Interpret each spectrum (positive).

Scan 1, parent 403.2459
[85.948, 2]; [95.086, 2] = C7H11+; [99.875, 2]; [109.101, 3] = C8H13+; [150.090, 2]; [193.084, 3] = C9H14NaO3+; [208.853, 2]; [212.149, 2]; [226.767, 3]; [275.162, 5] = C15H24NaO3+; [287.946, 2]; [357.241, 26] = C21H34NaO3+ (CH2O2 lost); [385.234, 17] = C22H34NaO4+ (H2O lost); [403.244, 100] = C22H36NaO5+ (precursor)
Assignment: [M+Na]+ of C22H36O5; a weak lead is Limaprost, CCCCC(C)CC(O)C=CC1C(O)CC(=O)C1CCCCC=CC(=O)O or something close to it. Elutes at 459 s.
Ranked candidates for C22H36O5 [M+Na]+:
Limaprost, CCCCC(C)CC(O)C=CC1C(O)CC(=O)C1CCCCC=CC(=O)O (0.34)
other (0.66)

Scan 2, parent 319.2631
[55.055, 23] = C4H7+; [57.070, 22] = C4H9+; [67.055, 66] = C5H7+; [69.070, 41] = C5H9+; [71.086, 23] = C5H11+; [79.054, 72] = C6H7+; [81.070, 83] = C6H9+; [83.086, 36] = C6H11+; [91.054, 37] = C7H7+; [93.070, 87] = C7H9+; [95.049, 22] = C6H7O+; [95.085, 76] = C7H11+; [105.070, 53] = C8H9+; [107.085, 76] = C8H11+; [109.101, 37] = C8H13+; [119.086, 46] = C9H11+; [121.065, 27] = C8H9O+; [121.101, 89]; [131.086, 33] = C10H11+; [133.101, 44]; [135.117, 52] = C10H15+; [145.101, 22] = C11H13+; [147.117, 30] = C11H15+; [149.096, 22] = C10H13O+; [149.133, 31] = C11H17+; [151.112, 21] = C10H15O+; [161.132, 31] = C12H17+; [163.148, 38] = C12H19+; [171.117, 30] = C13H15+; [177.127, 26] = C12H17O+; [177.163, 35] = C13H21+; [185.133, 22]; [189.127, 34] = C13H17O+; [235.134, 33]; [301.216, 33]; [319.263, 100] = C21H35O2+ (precursor)
Assignment: Tentatively the lipid FA 20:3;O methyl ester (C21H36O3, [M+H-H2O]+). Elutes at 461 s.

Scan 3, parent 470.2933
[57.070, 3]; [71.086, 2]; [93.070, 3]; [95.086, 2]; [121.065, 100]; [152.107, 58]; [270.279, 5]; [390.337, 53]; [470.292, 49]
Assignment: Neutral losses: SO3 to 390.337. Ranked ion formulas (unconfirmed): C25H44NO5S+, score 0.87. Assuming C25H44NO5S+: assigned ions: 390.337 C25H44NO2+, 270.279 C17H36NO+, 152.107 C9H14NO+, 121.065 C8H9O+. Elutes at 463 s.

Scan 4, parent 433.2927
[56.007, 1]; [57.071, 1]; [67.055, 2]; [71.086, 2]; [81.070, 2] = C6H9+; [83.086, 1]; [93.070, 2] = C7H9+; [95.085, 2] = C7H11+; [104.872, 1]; [104.969, 2]; [107.086, 2] = C8H11+; [119.085, 1]; [121.102, 2]; [131.086, 2]; [133.101, 1]; [147.117, 1]; [151.113, 2]; [153.052, 3] = C6H10NaO3+; [164.975, 1]; [229.942, 1]; [251.162, 7] = C13H24NaO3+; [347.220, 20] = C19H32NaO4+ (C5H10O lost); [370.345, 1]; [415.282, 43] = C24H40NaO4+ (H2O lost); [433.294, 100] = C24H42NaO5+ (precursor)
Assignment: Ion C24H42NaO5+, likely [M+Na]+ of C24H42O5; structure open. Elutes at 464 s.

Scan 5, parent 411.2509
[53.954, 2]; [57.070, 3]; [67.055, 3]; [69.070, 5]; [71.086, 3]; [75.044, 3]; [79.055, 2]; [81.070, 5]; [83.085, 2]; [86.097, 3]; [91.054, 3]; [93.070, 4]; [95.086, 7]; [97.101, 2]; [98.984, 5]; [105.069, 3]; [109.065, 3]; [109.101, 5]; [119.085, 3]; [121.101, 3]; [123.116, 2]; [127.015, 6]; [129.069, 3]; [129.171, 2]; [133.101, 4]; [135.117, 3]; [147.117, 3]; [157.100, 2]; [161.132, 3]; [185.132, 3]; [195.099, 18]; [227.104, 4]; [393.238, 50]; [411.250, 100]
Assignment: Ion C24H36NaO4+, likely [M+Na]+ of C24H36O4; structure open. Elutes at 464 s.

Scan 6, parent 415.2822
[53.066, 4]; [81.070, 6] = C6H9+; [95.086, 7] = C7H11+; [119.086, 62] = C9H11+; [135.116, 6] = C10H15+; [144.973, 5]; [313.205, 25]; [331.216, 17]; [347.196, 12]; [413.308, 5]; [415.282, 100] = C24H40NaO4+ (precursor)
Assignment: Tentative composition C24H40NaO4+. Elutes at 468 s.

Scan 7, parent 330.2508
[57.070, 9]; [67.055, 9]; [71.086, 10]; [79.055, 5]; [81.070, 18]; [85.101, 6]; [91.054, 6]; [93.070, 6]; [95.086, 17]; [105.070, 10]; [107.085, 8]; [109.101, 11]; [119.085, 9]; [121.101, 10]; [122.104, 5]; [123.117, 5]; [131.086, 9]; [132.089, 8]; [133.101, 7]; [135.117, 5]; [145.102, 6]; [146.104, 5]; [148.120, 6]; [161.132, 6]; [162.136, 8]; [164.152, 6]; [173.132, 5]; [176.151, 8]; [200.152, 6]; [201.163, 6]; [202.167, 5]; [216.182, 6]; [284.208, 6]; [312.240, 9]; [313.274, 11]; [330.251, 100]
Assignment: Ion formula C22H33O2+; adduct and structure open. What was isolated is the M+1 isotope of that ion. Elutes at 468 s.

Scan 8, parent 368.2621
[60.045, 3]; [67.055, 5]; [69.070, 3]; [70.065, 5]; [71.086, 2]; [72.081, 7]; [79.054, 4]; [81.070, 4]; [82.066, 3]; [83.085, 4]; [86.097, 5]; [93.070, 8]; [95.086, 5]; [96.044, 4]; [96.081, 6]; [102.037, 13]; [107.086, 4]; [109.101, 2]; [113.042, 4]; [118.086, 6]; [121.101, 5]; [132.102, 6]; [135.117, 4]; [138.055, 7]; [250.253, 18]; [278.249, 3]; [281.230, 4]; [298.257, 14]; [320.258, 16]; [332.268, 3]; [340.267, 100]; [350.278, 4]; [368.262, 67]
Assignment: Neutral losses: CO to 340.267, CH4S to 320.258. Ranked ion formulas (unconfirmed): C21H38NO2S+, score 0.89. If right, neutral C21H37NO2S, [M+H]+. Assuming C21H38NO2S+: fragments: 340.267 C20H38NOS+, 320.258 C20H34NO2+, 298.257 C18H36NS+, 250.253 C17H32N+, 138.055 C7H8NO2+, 135.117 C10H15+, 132.102 C6H14NO2+, 118.086 C5H12NO2+, 102.037 C4H8NS+, 96.081 C6H10N+, 95.086 C7H11+, 93.070 C7H9+, 86.097 C5H12N+, 72.081 C4H10N+, 70.065 C4H8N+, 67.055 C5H7+. Elutes at 469 s.

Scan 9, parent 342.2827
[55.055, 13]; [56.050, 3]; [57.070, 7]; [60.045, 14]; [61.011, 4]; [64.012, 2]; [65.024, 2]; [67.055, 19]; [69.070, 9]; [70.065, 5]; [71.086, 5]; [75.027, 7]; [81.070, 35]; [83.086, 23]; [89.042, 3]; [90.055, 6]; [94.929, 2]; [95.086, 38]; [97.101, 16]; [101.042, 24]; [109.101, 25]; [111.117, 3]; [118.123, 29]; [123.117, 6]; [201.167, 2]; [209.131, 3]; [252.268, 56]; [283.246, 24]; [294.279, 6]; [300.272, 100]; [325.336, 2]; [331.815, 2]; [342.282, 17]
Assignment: Neutral losses: C2H2O to 300.272. Ranked ion formulas (unconfirmed): C20H40NOS+, score 0.64. If right, neutral C20H39NOS, [M+H]+. Assuming C20H40NOS+: fragment formulas: 300.272 C18H38NS+, 294.279 C19H36NO+, 283.246 C18H35S+, 252.268 C17H34N+, 123.117 C9H15+, 118.123 C6H16NO+, 109.101 C8H13+, 101.042 C5H9S+, 97.101 C7H13+, 95.086 C7H11+, 83.086 C6H11+, 81.070 C6H9+, 75.027 C3H7S+, 71.086 C5H11+, 70.065 C4H8N+, 69.070 C5H9+, 67.055 C5H7+, 60.045 C2H6NO+, 57.070 C4H9+, 55.055 C4H7+. Elutes at 470 s.

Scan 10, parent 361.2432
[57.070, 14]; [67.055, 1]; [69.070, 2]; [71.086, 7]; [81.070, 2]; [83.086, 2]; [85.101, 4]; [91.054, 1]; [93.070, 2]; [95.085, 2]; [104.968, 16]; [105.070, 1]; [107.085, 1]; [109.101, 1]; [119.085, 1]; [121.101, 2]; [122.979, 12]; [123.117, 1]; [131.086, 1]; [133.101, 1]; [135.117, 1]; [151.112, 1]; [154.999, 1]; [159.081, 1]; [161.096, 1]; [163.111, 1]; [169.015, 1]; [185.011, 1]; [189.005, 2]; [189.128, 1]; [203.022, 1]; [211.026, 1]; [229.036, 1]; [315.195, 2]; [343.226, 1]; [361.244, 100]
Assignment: Fragments with one fitting formula: 151.112 C10H15O+, 135.117 C10H15+, 131.086 C10H11+, 123.117 C9H15+, 119.085 C9H11+, 109.101 C8H13+, 107.085 C8H11+, 105.070 C8H9+, 95.085 C7H11+, 93.070 C7H9+, 91.054 C7H7+, 85.101 C6H13+, 83.086 C6H11+, 81.070 C6H9+, 71.086 C5H11+, 69.070 C5H9+, 67.055 C5H7+, 57.070 C4H9+. Elutes at 471 s.

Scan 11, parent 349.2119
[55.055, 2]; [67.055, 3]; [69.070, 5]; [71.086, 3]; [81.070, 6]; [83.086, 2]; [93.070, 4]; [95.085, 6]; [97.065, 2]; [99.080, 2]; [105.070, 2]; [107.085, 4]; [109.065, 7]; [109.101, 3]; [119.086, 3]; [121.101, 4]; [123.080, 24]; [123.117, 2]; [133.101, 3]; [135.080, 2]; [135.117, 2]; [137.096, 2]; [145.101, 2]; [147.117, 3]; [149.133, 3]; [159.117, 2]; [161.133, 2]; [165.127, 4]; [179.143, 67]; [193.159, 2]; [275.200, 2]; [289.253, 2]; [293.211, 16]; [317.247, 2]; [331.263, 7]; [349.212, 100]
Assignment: Fragments with one fitting formula: 165.127 C11H17O+, 123.080 C8H11O+, 119.086 C9H11+, 109.065 C7H9O+, 107.085 C8H11+, 95.085 C7H11+, 93.070 C7H9+, 81.070 C6H9+, 69.070 C5H9+. Elutes at 471 s.

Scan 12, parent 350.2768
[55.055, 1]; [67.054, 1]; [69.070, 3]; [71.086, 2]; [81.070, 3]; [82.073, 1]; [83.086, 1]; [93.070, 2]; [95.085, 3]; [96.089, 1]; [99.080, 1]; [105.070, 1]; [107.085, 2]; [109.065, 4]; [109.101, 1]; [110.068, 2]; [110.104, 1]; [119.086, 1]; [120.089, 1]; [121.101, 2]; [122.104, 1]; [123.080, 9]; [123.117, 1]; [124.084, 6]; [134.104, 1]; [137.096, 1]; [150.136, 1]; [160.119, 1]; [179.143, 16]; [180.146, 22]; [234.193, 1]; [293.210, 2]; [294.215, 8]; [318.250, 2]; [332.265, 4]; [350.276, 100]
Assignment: Ion formula C22H37O3+; adduct and structure open. What was isolated is the M+1 isotope of that ion. Elutes at 472 s.

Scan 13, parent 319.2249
[55.055, 3] = C4H7+; [64.891, 2]; [67.055, 6] = C5H7+; [69.070, 4] = C5H9+; [71.086, 5] = C5H11+; [81.070, 11] = C6H9+; [91.054, 6] = C7H7+; [93.070, 7] = C7H9+; [95.085, 6] = C7H11+; [105.070, 4] = C8H9+; [107.049, 3] = C7H7O+; [107.085, 3] = C8H11+; [109.101, 2] = C8H13+; [111.081, 3] = C7H11O+; [117.070, 4] = C9H9+; [119.086, 4] = C9H11+; [121.101, 8]; [123.080, 3] = C8H11O+; [131.086, 4] = C10H11+; [133.102, 3]; [135.117, 4] = C10H15+; [139.112, 3] = C9H15O+; [143.086, 3] = C11H11+; [149.096, 5] = C10H13O+; [179.106, 2] = C11H15O2+; [189.127, 3]; [189.163, 3] = C14H21+; [245.191, 3]; [276.713, 2]; [301.216, 7]; [319.225, 100] = C18H32NaO3+ (precursor)
Assignment: Tentative composition C18H32NaO3+. Another ion of the same compound would help confirm this. Elutes at 474 s.

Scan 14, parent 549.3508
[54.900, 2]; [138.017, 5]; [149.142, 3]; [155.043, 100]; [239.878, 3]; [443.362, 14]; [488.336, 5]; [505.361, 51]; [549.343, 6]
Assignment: Neutral losses: CO2 to 505.361. Ranked ion formulas (unconfirmed): C28H50N2NaO7+, score 0.09. Elutes at 475 s.

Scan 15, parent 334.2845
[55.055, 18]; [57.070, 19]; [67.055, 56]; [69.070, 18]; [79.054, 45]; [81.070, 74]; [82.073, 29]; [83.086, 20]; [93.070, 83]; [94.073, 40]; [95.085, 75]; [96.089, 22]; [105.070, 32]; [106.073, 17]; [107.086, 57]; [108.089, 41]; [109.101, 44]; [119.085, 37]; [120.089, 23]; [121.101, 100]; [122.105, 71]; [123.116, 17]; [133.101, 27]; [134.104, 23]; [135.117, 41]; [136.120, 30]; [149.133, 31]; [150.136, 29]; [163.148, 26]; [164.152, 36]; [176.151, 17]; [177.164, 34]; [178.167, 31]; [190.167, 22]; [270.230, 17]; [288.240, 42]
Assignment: Fragments with one fitting formula: 163.148 C12H19+, 149.133 C11H17+, 135.117 C10H15+, 123.116 C9H15+, 119.085 C9H11+, 109.101 C8H13+, 107.086 C8H11+, 105.070 C8H9+, 95.085 C7H11+, 93.070 C7H9+, 83.086 C6H11+, 81.070 C6H9+, 79.054 C6H7+, 69.070 C5H9+, 67.055 C5H7+, 57.070 C4H9+, 55.055 C4H7+. Ranked ion formulas (unconfirmed): C20H36N3O+, score 0.10. Elutes at 478 s.

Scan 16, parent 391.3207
[55.055, 8] = C4H7+; [57.070, 22] = C4H9+; [67.055, 8] = C5H7+; [69.070, 18] = C5H9+; [71.086, 29] = C5H11+; [81.070, 13] = C6H9+; [83.086, 12] = C6H11+; [85.101, 15] = C6H13+; [89.060, 64]; [91.054, 7] = C7H7+; [93.070, 7] = C7H9+; [95.086, 20] = C7H11+; [97.101, 10] = C7H13+; [99.080, 7] = C6H11O+; [105.070, 6] = C8H9+; [107.086, 9] = C8H11+; [109.065, 22] = C7H9O+; [109.101, 12] = C8H13+; [119.086, 13] = C9H11+; [121.101, 8]; [133.086, 21]; [133.101, 9]; [135.080, 6] = C9H11O+; [135.117, 8] = C10H15+; [145.101, 9] = C11H13+; [147.117, 6] = C11H15+; [149.023, 12]; [165.127, 97] = C11H17O+; [175.148, 6] = C13H19+; [177.127, 8] = C12H17O+; [195.122, 11]; [319.226, 6] = C20H31O3+ (C5H12 lost); [345.316, 16] = C24H41O+ (CH2O2 lost); [373.208, 8]; [373.310, 54] = C25H41O2+ (H2O lost); [391.322, 100] = C25H43O3+ (precursor)
Assignment: Tentative composition C25H43O3+. Elutes at 479 s.

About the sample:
Source given for the study: environmental samples
Instrument: Q Exactive
Method: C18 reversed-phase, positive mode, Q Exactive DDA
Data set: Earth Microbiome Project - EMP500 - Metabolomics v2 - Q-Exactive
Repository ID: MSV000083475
